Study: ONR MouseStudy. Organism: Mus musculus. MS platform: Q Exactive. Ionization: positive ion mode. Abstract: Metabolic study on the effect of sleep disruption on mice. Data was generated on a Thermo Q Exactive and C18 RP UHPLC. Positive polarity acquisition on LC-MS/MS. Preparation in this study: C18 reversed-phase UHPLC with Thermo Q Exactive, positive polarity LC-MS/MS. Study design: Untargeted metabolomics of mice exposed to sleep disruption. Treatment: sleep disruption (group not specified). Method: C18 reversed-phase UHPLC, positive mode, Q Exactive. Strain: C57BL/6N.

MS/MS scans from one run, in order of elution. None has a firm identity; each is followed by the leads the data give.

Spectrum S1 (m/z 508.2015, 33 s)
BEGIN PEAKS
(120.0808, 879) = C8H10N+
(121.0842, 63)
(149.0602, 43) = C9H9O2+
(166.0863, 999) = C9H12NO2+
(167.0897, 101)
(170.0212, 56)
(198.0371, 35)
(230.0426, 43)
(345.0697, 71)
(347.0964, 33)
END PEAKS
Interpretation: Ion formula probably C21H34NO13+. This ion alone may not settle the call. Confidence 0.79.

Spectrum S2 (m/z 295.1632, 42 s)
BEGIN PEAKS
(58.0656, 62) = C3H8N+
(60.0812, 188) = C3H10N+
(70.0654, 59) = C4H8N+
(72.0811, 50) = C4H10N+
(84.0445, 43) = C4H6NO+
(84.0809, 62) = C5H10N+
(85.0284, 41) = C4H5O2+
(86.0965, 243) = C5H12N+
(87.0442, 58) = C4H7O2+
(107.0490, 50) = C7H7O+
(114.0662, 116)
(136.0758, 41) = C8H10NO+
(162.0911, 50) = C10H12NO+
(182.1288, 150)
(190.0857, 51) = C11H12NO2+
(192.0646, 56) = C10H10NO3+
(249.1591, 54) = C14H21N2O2+
(295.1644, 999) = precursor
END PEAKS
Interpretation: Ion formula probably C15H23N2O4+. This scan alone may not settle the call. Confidence 0.59.

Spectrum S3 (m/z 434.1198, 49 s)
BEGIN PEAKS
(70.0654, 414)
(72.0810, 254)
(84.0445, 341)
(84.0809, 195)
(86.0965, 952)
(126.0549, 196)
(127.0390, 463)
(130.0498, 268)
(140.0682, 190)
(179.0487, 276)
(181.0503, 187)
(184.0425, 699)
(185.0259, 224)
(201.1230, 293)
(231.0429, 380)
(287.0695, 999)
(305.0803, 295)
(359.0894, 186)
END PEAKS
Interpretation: Precursor loses C2H5NO2 to 359.0894. Fragments with one fitting formula: 130.0498 C5H8NO3+, 86.0965 C5H12N+, 84.0809 C5H10N+, 84.0445 C4H6NO+, 72.0810 C4H10N+, 70.0654 C4H8N+. Often a marker: 86.0965 (leucine or isoleucine immonium), 84.0809 (lysine or pipecolate immonium), 84.0445 (glutamate or glutamine fragment); isomers are possible. No formula scored well. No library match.

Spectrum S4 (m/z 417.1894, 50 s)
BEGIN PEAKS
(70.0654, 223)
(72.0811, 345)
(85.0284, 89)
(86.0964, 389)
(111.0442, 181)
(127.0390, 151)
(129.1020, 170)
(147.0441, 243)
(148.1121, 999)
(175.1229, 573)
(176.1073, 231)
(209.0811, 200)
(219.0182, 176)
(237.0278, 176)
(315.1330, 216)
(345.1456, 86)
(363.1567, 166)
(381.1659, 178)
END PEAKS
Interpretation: Precursor loses 3 H2O to 363.1567. Fragments with one fitting formula: 148.1121 C10H14N+, 86.0964 C5H12N+, 85.0284 C4H5O2+, 72.0811 C4H10N+, 70.0654 C4H8N+. Often a marker: 86.0964 (leucine or isoleucine immonium), 70.0654 (proline immonium); isomers are possible. No formula scored well. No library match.

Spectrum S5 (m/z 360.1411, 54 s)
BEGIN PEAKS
(61.0111, 91)
(69.0339, 31)
(72.0810, 68) = C4H10N+
(85.0285, 216) = C4H5O2+
(86.0965, 105) = C5H12N+
(97.0284, 74) = C5H5O2+
(117.0368, 173)
(127.0390, 179) = C6H7O3+
(135.0473, 120)
(145.0495, 157) = C6H9O4+
(151.0390, 999) = C8H7O3+
(163.0424, 82)
(163.0600, 41) = C6H11O5+
(181.0521, 82)
(185.1647, 36)
END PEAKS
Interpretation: Ion formula probably C17H23NNaO6+. This ion alone may not settle the call. Confidence 0.86.

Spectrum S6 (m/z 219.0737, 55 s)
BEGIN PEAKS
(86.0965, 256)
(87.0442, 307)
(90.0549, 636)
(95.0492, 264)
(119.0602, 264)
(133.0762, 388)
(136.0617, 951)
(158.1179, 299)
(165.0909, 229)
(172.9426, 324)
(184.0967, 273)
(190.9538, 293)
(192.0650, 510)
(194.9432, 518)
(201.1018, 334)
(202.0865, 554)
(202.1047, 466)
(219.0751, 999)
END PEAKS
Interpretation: Ion formula probably C9H12N2NaO3+.

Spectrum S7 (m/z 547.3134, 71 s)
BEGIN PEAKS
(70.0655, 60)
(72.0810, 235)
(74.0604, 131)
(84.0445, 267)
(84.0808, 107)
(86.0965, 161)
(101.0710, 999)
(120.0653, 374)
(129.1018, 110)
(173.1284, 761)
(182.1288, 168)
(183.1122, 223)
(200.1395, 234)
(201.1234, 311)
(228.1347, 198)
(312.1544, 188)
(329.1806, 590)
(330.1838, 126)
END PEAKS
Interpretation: Fragments with one fitting formula: 120.0653 C4H10NO3+, 101.0710 C4H9N2O+, 86.0965 C5H12N+, 84.0808 C5H10N+, 84.0445 C4H6NO+, 74.0604 C3H8NO+, 72.0810 C4H10N+, 70.0655 C4H8N+. Often a marker: 86.0965 (leucine or isoleucine immonium), 84.0445 (glutamate or glutamine fragment); isomers are possible. No formula scored well. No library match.

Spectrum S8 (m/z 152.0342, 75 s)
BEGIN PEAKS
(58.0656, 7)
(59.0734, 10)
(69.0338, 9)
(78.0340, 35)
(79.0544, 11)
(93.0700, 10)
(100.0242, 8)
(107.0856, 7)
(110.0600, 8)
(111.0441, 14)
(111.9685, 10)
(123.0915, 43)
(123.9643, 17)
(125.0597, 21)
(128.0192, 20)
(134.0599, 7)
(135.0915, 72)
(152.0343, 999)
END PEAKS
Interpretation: The ion is C7H6NO3+. This ion alone may not settle the call.

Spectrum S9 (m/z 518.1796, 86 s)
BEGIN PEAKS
(70.0655, 300) = C4H8N+
(76.0218, 431) = C2H6NS+
(84.0445, 150) = C4H6NO+
(86.0965, 176) = C5H12N+
(130.0498, 120) = C5H8NO3+
(149.0598, 246) = C9H9O2+
(155.0701, 110) = C8H11O3+
(162.0221, 499) = C5H8NO3S+
(163.0389, 120) = C9H7O3+
(167.0704, 657) = C9H11O3+
(179.0336, 161) = C9H7O4+
(179.0481, 840)
(181.0858, 500) = C10H13O3+
(211.0964, 999) = C11H15O4+
(212.1003, 113)
(233.0588, 219)
(303.0844, 257)
(308.0905, 806)
END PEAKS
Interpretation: C21H32N3O10S+; most likely C21H31N3O10S as [M+H]+. No structure assigned. Confidence 0.85.
Candidates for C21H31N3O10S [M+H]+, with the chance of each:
COc1cc(C(CCO)SCC(NC(=O)CCC(N)C(=O)O)C(=O)NCC(=O)O)cc(OC)c1O (in silico), p=0.22
something else, p=0.78

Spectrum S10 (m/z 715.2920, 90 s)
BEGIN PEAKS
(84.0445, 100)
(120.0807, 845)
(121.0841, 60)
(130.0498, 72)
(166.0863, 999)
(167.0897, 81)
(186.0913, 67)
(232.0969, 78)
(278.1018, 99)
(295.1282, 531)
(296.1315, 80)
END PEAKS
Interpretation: Fragments with one fitting formula: 130.0498 C5H8NO3+, 120.0807 C8H10N+, 84.0445 C4H6NO+. Often a marker: 120.0807 (phenylalanine immonium); isomers are possible. No formula scored well. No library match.

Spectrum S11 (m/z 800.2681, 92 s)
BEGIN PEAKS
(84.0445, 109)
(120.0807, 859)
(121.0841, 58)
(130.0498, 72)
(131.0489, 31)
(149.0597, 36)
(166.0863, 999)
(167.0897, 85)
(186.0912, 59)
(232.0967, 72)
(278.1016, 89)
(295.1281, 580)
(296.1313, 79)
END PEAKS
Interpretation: Fragments with one fitting formula: 130.0498 C5H8NO3+, 120.0807 C8H10N+, 84.0445 C4H6NO+. Often a marker: 120.0807 (phenylalanine immonium); isomers are possible. No formula scored well. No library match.

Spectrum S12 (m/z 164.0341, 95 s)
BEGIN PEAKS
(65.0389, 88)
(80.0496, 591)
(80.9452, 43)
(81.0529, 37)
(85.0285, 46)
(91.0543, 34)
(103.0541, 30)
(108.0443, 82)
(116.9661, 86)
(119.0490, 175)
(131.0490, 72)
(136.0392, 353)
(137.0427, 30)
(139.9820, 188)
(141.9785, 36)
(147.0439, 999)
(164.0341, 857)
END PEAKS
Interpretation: Ion formula probably C8H6NO3+.

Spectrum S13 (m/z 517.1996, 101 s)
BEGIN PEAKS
(70.0654, 161) = C4H8N+
(72.0811, 108) = C4H10N+
(84.0445, 56) = C4H6NO+
(84.0808, 47) = C5H10N+
(85.0286, 47) = C4H5O2+
(86.0965, 127) = C5H12N+
(87.0554, 36)
(102.0550, 34)
(110.0713, 36)
(116.0705, 35)
(129.1023, 85) = C6H13N2O+
(130.0651, 999) = C9H8N+
(131.0687, 104)
(162.0552, 50) = C9H8NO2+
(163.0391, 120) = C9H7O3+
(176.0706, 265) = C10H10NO2+
(338.1229, 137) = C16H20NO7+
(339.1288, 37)
END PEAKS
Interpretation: [M+NH4]+ of C22H29NO12; a weak lead is O=C(Cc1c[nH]c2ccccc12)OC1C(O)C(O)C(O)C(OC2OC(CO)C(O)C(O)C2O)C1O or something close to it. Confidence 0.50.
Candidates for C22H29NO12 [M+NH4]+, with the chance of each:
O=C(Cc1c[nH]c2ccccc12)OC1C(O)C(O)C(O)C(OC2OC(CO)C(O)C(O)C2O)C1O, p=0.25
O=C(Cc1c[nH]c2ccccc12)OC1C(O)C(O)C(OC2OC(CO)C(O)C(O)C2O)C(O)C1O, p=0.09
O=C(Cc1c[nH]c2ccccc12)OC1C(O)C(O)C(O)C(O)C1OC1OC(CO)C(O)C(O)C1O, p=0.03
something else, p=0.63

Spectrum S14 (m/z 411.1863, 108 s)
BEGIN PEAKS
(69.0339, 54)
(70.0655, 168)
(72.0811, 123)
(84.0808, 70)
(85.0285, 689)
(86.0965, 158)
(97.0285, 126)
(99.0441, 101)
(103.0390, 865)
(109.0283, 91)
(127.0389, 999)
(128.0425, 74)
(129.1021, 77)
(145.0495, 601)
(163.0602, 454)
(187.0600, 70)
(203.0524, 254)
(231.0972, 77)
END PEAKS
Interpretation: Fragments with one fitting formula: 103.0390 C4H7O3+, 86.0965 C5H12N+, 85.0285 C4H5O2+, 84.0808 C5H10N+, 72.0811 C4H10N+, 70.0655 C4H8N+, 69.0339 C4H5O+. Often a marker: 70.0655 (proline immonium); isomers are possible. No formula scored well. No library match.

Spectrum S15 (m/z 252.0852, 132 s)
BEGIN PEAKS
(118.0651, 51) = C8H8N+
(120.0807, 974) = C8H10N+ phenylalanine immonium
(121.0841, 89)
(146.0600, 135) = C9H8NO+
(166.0862, 39)
(188.0705, 360) = C11H10NO2+
(189.0740, 45)
(206.0811, 999) = C11H12NO3+
(207.0845, 146)
END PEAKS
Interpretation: [M+H]+ of C12H13NO5, probably n-carboxyacetyl-d-phenylalanine, O=C(O)CC(=O)NC(Cc1ccccc1)C(=O)O. Class: Carboxylic acids and derivatives. Confidence 0.75.
Candidates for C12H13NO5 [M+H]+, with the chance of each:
n-carboxyacetyl-d-phenylalanine, O=C(O)CC(=O)NC(Cc1ccccc1)C(=O)O, p=0.75
something else, p=0.25
